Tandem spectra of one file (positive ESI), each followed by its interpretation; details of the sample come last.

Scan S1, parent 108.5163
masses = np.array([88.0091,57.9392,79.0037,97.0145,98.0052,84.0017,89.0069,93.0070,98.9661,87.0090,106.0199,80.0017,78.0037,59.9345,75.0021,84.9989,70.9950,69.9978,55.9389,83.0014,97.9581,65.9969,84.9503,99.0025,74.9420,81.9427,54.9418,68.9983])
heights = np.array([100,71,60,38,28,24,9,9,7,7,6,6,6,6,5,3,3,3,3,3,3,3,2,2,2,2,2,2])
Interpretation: Reads as inorganic or metal-containing ion. A better scan would help confirm this. Confidence 0.67. Observed at 14.7 min.

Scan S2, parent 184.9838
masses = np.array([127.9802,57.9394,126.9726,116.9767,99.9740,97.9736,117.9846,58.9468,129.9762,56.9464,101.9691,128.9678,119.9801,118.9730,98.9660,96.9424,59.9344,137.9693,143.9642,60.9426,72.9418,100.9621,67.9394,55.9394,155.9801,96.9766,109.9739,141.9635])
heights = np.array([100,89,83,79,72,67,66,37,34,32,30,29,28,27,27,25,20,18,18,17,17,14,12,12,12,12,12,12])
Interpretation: Reads as inorganic or metal-containing ion. Confidence 0.65. Observed at 14.7 min.

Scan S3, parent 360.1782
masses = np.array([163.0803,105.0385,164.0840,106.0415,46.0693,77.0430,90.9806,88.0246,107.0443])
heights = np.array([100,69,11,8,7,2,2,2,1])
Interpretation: Best ion formula, uncertain: C20H26NO5+. A better scan would help confirm this. Some main peaks are unassigned, so the spectrum may be mixed. Observed at 14.5 min.

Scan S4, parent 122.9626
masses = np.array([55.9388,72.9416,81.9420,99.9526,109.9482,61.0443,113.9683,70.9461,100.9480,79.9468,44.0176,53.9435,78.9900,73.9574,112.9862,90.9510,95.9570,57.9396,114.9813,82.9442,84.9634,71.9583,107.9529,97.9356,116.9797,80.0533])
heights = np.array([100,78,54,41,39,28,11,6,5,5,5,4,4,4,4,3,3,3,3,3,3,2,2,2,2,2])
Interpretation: Reads as inorganic or metal-containing ion. Confidence 0.80. Observed at 15.1 min.

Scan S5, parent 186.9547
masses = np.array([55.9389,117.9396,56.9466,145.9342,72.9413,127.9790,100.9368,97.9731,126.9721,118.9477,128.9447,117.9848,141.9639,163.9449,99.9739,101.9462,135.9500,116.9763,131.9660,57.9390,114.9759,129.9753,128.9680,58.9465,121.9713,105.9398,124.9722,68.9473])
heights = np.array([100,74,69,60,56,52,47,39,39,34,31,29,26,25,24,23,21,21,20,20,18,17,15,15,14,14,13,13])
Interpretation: Reads as inorganic or metal-containing ion. Confidence 0.65. Observed at 14.9 min.

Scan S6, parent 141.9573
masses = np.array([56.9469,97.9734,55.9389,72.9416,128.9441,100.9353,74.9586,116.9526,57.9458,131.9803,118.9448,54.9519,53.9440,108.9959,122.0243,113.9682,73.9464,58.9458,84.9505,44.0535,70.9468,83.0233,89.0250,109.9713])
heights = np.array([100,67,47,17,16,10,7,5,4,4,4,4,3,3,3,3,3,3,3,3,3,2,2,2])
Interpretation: Reads as inorganic or metal-containing ion. Confidence 0.80. Observed at 15.0 min.

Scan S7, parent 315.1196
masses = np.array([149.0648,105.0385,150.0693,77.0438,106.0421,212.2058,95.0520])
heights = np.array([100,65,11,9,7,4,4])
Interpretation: Best ion formula, uncertain: C18H19O5+. A better scan would help confirm this. Some main peaks are unassigned, so the spectrum may be mixed. Observed at 14.6 min.

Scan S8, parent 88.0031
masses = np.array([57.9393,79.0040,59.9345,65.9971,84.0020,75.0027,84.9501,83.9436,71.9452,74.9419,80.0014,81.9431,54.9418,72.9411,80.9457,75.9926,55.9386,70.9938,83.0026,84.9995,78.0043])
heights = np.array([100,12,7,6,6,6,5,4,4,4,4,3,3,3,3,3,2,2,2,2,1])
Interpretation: Reads as inorganic or metal-containing ion. Confidence 0.80. Observed at 14.7 min.

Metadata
Sample origin: Mus musculus
MS platform: impact II
Preparation in this study: 10 mg tissue extracted with acetonitrile:methanol:water 2:2:1, dried, resuspended in acetonitrile-water 1:1; RP C18 UHPLC (BEH C18) on Bruker Impact II QTOF, positive mode.
Method: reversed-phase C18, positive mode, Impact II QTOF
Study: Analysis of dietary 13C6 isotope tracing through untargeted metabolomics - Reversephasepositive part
